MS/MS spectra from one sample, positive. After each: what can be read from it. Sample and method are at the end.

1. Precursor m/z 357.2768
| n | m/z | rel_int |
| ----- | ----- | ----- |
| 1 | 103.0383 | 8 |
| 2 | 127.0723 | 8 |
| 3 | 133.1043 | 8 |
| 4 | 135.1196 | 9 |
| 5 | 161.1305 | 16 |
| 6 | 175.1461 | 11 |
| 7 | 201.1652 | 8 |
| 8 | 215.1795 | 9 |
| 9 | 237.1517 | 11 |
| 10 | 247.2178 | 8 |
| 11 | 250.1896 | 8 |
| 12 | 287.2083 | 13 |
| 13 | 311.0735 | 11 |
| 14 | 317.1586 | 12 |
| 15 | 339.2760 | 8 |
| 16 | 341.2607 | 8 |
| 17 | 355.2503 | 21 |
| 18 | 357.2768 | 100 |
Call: Tentative composition C24H37O2+. A better scan would help confirm this. Observed at 6.1 min.

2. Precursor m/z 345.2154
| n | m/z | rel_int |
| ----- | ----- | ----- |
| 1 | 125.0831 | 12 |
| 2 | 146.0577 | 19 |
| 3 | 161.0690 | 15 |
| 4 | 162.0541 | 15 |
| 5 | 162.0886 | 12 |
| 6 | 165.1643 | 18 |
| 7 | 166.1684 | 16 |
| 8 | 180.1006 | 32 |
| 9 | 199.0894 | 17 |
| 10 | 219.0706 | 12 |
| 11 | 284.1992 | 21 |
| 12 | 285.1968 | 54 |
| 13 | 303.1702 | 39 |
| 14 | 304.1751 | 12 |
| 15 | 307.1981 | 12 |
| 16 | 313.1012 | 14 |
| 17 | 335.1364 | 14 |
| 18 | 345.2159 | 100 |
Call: Tentative composition C20H29N2O3+. A better scan would help confirm this. Observed at 5.8 min.

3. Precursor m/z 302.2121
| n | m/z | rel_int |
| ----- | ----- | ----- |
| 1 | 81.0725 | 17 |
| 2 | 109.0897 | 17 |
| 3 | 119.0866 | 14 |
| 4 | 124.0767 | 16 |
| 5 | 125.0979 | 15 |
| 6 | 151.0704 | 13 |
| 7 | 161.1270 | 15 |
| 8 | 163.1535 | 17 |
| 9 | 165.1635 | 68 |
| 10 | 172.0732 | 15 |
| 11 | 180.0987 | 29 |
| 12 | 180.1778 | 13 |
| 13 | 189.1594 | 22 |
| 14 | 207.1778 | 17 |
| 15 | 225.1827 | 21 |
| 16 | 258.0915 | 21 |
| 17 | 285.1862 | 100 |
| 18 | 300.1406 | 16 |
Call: Tentative composition C19H28NO2+. Confidence 0.68. Observed at 5.8 min.
Annotated peaks: 285.1862 C19H25O2+ (NH3 lost); 225.1827 C14H25O2+ (C5H3N lost); 172.0732 C11H10NO+ (C8H18O lost); 165.1635 C12H21+ (C7H7NO2 lost); 124.0767 C7H10NO+ (C12H18O lost); 119.0866 C9H11+ (C10H17NO2 lost)

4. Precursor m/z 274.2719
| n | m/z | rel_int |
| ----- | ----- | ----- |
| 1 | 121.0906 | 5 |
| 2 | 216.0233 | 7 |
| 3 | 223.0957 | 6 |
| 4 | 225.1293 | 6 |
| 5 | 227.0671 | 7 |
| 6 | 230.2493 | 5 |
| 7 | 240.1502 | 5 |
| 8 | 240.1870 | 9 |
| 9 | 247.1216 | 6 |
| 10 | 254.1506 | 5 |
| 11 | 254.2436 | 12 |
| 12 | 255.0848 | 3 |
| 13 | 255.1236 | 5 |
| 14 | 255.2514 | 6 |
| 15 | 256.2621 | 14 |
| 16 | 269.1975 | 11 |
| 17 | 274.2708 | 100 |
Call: The ion is C16H36NO2+. A better scan would help confirm this. Observed at 5.8 min.

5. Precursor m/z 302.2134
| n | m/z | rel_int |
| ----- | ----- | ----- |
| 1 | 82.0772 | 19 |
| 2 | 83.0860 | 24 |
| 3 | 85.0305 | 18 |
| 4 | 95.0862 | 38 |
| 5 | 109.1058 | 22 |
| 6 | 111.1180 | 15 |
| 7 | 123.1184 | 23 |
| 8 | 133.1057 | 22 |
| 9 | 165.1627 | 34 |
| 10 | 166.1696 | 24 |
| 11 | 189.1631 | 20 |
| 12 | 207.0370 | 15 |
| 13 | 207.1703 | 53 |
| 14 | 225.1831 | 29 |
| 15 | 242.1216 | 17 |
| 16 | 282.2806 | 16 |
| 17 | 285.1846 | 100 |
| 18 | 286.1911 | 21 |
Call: Losses from the precursor: NH3 to 285.1846. Low-mass fragments fit 95.0862 C7H11+, 83.0860 C6H11+. Formula: undetermined. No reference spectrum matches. Observed at 5.9 min.

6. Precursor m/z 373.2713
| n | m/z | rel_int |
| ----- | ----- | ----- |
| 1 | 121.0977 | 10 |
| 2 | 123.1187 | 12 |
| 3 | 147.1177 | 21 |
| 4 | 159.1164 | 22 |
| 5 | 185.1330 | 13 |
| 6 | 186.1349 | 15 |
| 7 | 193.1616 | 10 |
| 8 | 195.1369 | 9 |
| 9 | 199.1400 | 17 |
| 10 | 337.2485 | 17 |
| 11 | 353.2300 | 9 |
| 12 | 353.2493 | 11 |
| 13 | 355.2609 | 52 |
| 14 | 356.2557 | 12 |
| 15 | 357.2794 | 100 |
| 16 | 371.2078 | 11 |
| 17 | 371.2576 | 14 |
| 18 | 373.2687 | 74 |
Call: Tentative composition C24H37O3+. Observed at 5.9 min.

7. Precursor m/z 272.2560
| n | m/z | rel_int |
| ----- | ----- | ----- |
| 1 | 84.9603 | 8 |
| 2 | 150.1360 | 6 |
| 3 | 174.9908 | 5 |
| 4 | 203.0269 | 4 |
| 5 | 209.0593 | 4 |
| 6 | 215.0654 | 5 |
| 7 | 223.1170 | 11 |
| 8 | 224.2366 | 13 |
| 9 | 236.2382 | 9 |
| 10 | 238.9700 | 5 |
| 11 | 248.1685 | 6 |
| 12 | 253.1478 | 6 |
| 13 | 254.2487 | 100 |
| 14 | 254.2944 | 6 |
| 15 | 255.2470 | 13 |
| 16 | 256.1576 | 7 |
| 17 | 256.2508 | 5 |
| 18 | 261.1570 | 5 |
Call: The ion is C16H34NO2+. A better scan would help confirm this. Confidence 0.97. Observed at 6.0 min.
Annotated peaks: 254.2487 C16H32NO+ (H2O lost); 236.2382 C16H30N+ (2 H2O lost); 224.2366 C15H30N+ (CH4O2 lost)

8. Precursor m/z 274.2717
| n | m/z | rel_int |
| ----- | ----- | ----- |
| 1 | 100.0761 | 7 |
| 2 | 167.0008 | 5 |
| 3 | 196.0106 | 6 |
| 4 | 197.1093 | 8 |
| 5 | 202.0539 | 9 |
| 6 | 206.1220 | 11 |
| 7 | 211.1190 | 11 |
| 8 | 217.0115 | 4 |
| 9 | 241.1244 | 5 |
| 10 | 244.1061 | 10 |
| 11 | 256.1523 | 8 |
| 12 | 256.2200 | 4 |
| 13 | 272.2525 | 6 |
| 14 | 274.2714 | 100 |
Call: Tentative composition C16H36NO2+. A better scan would help confirm this. Observed at 5.8 min.

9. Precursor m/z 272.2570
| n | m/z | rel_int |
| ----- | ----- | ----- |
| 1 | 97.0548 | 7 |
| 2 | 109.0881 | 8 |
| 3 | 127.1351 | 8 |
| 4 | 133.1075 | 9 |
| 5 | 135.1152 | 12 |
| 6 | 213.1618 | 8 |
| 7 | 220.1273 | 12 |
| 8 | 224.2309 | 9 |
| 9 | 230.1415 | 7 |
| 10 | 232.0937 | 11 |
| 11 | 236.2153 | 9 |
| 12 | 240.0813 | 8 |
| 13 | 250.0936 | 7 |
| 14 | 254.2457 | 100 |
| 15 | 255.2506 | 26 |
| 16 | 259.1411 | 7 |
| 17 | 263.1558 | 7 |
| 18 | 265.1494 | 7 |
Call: Tentative composition C16H34NO2+. Confidence 0.76. Observed at 6.0 min.
Annotated peaks: 254.2457 C16H32NO+ (H2O lost); 135.1152 C10H15+ (C6H19NO2 lost)

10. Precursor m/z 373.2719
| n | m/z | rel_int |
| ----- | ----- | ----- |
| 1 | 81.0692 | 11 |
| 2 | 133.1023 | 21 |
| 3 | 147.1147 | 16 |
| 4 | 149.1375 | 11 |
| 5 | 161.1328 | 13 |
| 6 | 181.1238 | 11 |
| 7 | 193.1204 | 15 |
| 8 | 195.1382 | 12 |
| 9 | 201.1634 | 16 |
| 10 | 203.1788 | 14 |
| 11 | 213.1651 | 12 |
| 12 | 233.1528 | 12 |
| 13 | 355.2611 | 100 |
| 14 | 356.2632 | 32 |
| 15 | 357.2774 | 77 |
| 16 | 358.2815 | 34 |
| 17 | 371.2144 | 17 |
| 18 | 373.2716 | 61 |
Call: Tentative composition C24H37O3+. Observed at 5.9 min.

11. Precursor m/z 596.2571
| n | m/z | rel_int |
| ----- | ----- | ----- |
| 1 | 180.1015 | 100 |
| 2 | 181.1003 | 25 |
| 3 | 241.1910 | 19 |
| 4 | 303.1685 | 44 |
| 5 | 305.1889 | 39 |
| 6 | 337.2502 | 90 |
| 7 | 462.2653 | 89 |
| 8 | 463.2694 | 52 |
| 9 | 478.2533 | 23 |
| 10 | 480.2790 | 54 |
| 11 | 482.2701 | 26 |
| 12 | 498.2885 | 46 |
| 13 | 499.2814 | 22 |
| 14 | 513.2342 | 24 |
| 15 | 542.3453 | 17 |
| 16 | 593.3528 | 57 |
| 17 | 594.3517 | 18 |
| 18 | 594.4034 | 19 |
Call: Tentative composition C26H46NO10S2+. Class: Steroids and steroid derivatives. Confidence 0.59. Observed at 6.0 min.
Candidates for C26H45NO10S2 [M+H]+, with the chance of each: 3-Sulfocholyltaurine, CC(CCC(=O)NCCS(=O)(=O)O)C1CCC2C3C(O)CC4CC(OS(=O)(=O)O)CCC4(C)C3CC(O)C12C: 0.08; CC(CCC(=O)NCCS(=O)(=O)O)C1CCC2C3C(OS(=O)(=O)O)C(O)C4CC(O)CCC4(C)C3CCC12C: 0.04; CC(CCC(=O)NCCS(=O)(=O)O)C1CCC2C3C(OS(=O)(=O)O)CC4CC(O)CCC4(C)C3CC(O)C12C: 0.03; none of these: 0.85
Annotated peaks: 498.2885 C26H44NO6S+ (H2O4S lost); 482.2701 C25H40NO8+ (CH6O2S2 lost); 463.2694 C23H43O7S+ (C3H3NO3S lost); 337.2502 C24H33O+; 181.1003 C14H13+; 180.1015 C10H14NO2+

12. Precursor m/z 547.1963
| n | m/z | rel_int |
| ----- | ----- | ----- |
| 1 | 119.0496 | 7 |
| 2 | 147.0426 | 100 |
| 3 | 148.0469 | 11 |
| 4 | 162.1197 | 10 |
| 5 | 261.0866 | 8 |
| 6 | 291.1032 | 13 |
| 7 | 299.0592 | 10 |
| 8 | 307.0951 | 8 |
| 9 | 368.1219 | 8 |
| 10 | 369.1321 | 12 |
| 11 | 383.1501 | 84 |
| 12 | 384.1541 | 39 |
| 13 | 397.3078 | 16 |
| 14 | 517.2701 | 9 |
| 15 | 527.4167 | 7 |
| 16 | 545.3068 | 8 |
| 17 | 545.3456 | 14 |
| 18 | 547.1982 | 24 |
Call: The ion is C31H31O9+. A better scan would help confirm this. Confidence 0.93. Observed at 5.8 min.
Annotated peaks: 547.1982 precursor; 383.1501 C22H23O6+ (C9H8O3 lost); 369.1321 C21H21O6+ (C10H10O3 lost); 307.0951 C19H15O4+; 147.0426 C9H7O2+; 119.0496 C8H7O+

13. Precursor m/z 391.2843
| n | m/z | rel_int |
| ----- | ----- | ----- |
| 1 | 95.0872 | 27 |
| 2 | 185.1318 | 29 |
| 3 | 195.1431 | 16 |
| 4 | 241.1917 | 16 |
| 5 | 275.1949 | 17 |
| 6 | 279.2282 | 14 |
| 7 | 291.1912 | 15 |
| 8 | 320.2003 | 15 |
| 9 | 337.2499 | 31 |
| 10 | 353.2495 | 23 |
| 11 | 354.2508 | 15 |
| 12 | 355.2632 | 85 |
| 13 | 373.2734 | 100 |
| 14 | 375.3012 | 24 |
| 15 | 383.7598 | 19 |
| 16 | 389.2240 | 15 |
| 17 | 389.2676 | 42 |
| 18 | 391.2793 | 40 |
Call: Tentative composition C24H39O4+. Confidence 0.90. Observed at 6.1 min.
Annotated peaks: 391.2793 precursor; 373.2734 C24H37O3+ (H2O lost); 355.2632 C24H35O2+ (2 H2O lost); 337.2499 C24H33O+ (3 H2O lost); 291.1912 C18H27O3+ (C6H12O lost); 279.2282 C18H31O2+ (C6H8O2 lost); 241.1917 C18H25+ (C6H14O4 lost); 185.1318 C14H17+

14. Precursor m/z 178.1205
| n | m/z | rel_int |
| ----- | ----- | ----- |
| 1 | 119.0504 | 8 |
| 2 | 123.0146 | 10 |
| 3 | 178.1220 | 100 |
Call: The ion is C11H16NO+. A better scan would help confirm this. Observed at 6.0 min.

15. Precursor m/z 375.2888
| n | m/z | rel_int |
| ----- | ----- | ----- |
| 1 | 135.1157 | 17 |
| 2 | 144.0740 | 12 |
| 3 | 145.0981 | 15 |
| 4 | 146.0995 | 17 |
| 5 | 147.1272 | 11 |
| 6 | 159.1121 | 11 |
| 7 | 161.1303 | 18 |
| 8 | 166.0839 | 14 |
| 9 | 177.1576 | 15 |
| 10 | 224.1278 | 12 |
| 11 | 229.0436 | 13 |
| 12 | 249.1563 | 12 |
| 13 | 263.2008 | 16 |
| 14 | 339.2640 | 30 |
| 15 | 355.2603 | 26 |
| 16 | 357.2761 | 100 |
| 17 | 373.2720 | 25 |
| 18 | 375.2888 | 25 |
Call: The ion is C24H39O3+. Observed at 6.1 min.

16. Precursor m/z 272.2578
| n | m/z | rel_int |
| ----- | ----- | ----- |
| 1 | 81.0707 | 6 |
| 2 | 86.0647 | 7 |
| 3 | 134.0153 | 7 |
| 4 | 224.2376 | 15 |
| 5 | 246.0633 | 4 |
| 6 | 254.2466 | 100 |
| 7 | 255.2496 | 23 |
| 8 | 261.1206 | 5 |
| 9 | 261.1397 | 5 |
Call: The ion is C16H34NO2+. A better scan would help confirm this. Confidence 0.97. Observed at 6.0 min.
Annotated peaks: 254.2466 C16H32NO+ (H2O lost); 224.2376 C15H30N+ (CH4O2 lost); 81.0707 C6H9+ (C10H25NO2 lost)

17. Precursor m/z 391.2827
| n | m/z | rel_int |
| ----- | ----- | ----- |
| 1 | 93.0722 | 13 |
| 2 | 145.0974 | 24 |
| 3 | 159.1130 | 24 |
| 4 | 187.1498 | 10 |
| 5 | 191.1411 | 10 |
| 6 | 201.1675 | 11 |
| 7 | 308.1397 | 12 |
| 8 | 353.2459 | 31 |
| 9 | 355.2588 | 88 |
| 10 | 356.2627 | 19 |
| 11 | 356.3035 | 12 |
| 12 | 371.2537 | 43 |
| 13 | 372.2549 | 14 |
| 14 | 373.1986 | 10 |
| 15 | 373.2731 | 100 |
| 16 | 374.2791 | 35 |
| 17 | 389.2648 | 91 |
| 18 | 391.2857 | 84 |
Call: The ion is C24H39O4+. Observed at 5.9 min.

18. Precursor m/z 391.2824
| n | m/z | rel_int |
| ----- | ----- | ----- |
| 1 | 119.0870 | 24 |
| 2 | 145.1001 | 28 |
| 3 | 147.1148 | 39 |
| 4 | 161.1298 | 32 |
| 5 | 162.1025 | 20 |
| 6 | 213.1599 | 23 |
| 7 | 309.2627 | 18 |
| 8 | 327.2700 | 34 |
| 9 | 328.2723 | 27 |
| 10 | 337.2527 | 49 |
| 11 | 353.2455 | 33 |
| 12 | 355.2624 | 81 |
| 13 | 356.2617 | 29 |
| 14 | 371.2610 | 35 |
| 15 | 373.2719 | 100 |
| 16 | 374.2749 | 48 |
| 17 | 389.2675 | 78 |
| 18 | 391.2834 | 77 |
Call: The ion is C24H39O4+. Observed at 5.9 min.

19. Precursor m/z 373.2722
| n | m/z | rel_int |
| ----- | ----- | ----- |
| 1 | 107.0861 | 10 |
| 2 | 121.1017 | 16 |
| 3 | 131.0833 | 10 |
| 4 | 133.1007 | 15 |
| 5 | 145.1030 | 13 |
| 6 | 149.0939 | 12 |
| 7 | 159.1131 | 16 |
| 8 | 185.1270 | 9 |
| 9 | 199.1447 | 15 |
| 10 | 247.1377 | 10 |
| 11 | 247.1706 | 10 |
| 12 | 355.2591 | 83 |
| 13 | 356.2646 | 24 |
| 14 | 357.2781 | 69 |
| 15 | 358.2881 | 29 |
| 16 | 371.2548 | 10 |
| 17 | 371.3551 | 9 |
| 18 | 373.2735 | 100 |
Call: Tentative composition C24H37O3+. Observed at 5.9 min.

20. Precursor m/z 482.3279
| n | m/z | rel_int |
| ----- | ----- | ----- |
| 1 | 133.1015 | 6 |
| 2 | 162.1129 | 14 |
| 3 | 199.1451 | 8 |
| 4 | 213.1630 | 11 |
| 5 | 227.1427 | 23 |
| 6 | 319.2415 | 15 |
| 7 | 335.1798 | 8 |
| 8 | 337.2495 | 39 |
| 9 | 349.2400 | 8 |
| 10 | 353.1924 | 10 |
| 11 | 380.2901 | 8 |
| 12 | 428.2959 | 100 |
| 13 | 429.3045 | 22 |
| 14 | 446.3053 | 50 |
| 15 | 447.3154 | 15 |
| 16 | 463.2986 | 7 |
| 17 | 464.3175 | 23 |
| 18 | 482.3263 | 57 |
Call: [M+H]+ of C27H47NO4S; a weak lead is CSCCNC(=O)CCC(C)C1CCC2C3C(O)CC4CC(O)CCC4(C)C3CC(O)C12C or something close to it. Class: Steroids and steroid derivatives. Confidence 0.52. Observed at 5.9 min.
Candidates for C27H47NO4S [M+H]+, with the chance of each: CSCCNC(=O)CCC(C)C1CCC2C3C(O)CC4CC(O)CCC4(C)C3CC(O)C12C: 0.41; CSCCNC(=O)CCC(C)C1CCC2C3C(O)C(O)C4CC(O)CCC4(C)C3CCC12C: 0.12; none of these: 0.47
Annotated peaks: 482.3263 precursor; 464.3175 C27H46NO3S+ (H2O lost); 446.3053 C27H44NO2S+ (2 H2O lost); 428.2959 C27H42NOS+ (3 H2O lost); 349.2400 C18H37O4S+ (C9H11N lost); 337.2495 C24H33O+ (C3H15NO3S lost); 213.1630 C16H21+; 199.1451 C15H19+; 162.1129 C7H16NO3+; 133.1015 C10H13+

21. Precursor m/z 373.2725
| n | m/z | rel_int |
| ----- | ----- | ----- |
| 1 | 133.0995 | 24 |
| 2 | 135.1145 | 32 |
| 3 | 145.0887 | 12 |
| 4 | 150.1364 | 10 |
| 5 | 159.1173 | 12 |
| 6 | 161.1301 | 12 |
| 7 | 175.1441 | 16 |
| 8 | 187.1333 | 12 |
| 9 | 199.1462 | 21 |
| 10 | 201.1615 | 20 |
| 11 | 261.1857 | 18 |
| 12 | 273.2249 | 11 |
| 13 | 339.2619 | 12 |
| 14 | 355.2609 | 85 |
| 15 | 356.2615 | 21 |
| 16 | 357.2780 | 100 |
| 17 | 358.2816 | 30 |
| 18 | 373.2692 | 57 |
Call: Tentative composition C24H37O3+. Class: Steroids and steroid derivatives. Confidence 0.59. Observed at 5.8 min.
Annotated peaks: 373.2692 precursor; 355.2609 C24H35O2+ (H2O lost); 261.1857 C17H25O2+ (C7H12O lost); 201.1615 C15H21+ (C9H16O3 lost); 199.1462 C15H19+ (C9H18O3 lost); 187.1333 C10H19O3+ (C14H18 lost); 161.1301 C12H17+; 159.1173 C12H15+; 135.1145 C10H15+; 133.0995 C10H13+

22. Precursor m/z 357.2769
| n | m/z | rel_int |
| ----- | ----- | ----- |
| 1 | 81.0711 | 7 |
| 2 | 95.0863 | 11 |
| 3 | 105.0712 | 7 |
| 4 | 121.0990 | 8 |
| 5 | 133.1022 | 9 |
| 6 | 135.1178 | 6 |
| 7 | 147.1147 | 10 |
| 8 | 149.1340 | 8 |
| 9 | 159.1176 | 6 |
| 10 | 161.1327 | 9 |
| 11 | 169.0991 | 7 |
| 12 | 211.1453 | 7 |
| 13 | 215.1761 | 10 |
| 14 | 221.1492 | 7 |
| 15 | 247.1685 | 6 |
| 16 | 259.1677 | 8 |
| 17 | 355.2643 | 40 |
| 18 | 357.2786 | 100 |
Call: The ion is C24H37O2+. A better scan would help confirm this. Confidence 0.96. Observed at 5.8 min.
Annotated peaks: 357.2786 precursor; 259.1677 C17H23O2+ (C7H14 lost); 247.1685 C16H23O2+ (C8H14 lost); 215.1761 C16H23+ (C8H14O2 lost); 211.1453 C16H19+ (C8H18O2 lost); 169.0991 C13H13+ (C11H24O2 lost); 161.1327 C12H17+ (C12H20O2 lost); 159.1176 C12H15+ (C12H22O2 lost); 147.1147 C11H15+; 135.1178 C10H15+; 121.0990 C9H13+; 95.0863 C7H11+; 81.0711 C6H9+

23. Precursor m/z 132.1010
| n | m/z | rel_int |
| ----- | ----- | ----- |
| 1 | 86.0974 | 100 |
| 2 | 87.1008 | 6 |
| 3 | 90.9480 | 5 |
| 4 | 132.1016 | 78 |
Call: [M+H]+ of C6H13NO2; a weak lead is Leucine, CC(C)CC(N)C(=O)O or something close to it. Class: Carboxylic acids and derivatives. Confidence 0.60. Observed at 5.9 min.
Candidates for C6H13NO2 [M+H]+, with the chance of each: Leucine, CC(C)CC(N)C(=O)O: 0.60; Isoleucine, CCC(C)C(N)C(=O)O: 0.09; none of these: 0.31
Annotated peaks: 132.1016 precursor; 86.0974 C5H12N+ (CH2O2 lost)

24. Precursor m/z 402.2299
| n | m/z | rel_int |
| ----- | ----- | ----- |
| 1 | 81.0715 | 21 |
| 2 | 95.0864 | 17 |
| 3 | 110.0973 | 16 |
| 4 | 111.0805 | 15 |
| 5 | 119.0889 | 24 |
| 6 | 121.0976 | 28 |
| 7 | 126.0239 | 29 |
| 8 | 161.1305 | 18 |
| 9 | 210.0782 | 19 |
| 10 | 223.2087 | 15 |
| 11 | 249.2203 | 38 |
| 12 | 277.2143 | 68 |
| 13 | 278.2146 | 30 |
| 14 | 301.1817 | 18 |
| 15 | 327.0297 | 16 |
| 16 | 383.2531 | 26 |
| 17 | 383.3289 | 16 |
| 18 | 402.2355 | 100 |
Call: Low-mass fragments fit 110.0973 C7H12N+, 95.0864 C7H11+. Formula: undetermined. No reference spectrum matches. Observed at 6.0 min.

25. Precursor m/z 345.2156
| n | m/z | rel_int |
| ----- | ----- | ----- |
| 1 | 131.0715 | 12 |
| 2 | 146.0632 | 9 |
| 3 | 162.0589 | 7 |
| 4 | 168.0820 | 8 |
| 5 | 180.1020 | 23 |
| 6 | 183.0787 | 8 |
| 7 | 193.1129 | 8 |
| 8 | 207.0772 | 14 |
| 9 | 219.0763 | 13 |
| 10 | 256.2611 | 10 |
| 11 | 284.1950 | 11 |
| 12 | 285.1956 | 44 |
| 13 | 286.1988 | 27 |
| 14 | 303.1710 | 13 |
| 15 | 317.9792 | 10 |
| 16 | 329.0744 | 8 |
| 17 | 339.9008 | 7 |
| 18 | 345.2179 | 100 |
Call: The ion is C20H29N2O3+. A better scan would help confirm this. Observed at 5.8 min.

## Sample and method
Species: Mus musculus
Instrument: maXis
Preparation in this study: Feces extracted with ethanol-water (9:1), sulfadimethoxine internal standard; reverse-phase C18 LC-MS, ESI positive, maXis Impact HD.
Antibiotics: none
Method: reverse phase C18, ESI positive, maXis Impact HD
Treatment: high-fat diet
Extract: ethanol-water (9:1)
Material: feces
Strain: FVB
Time: 5 months
Health: FVB, NASH driven HCC
Title: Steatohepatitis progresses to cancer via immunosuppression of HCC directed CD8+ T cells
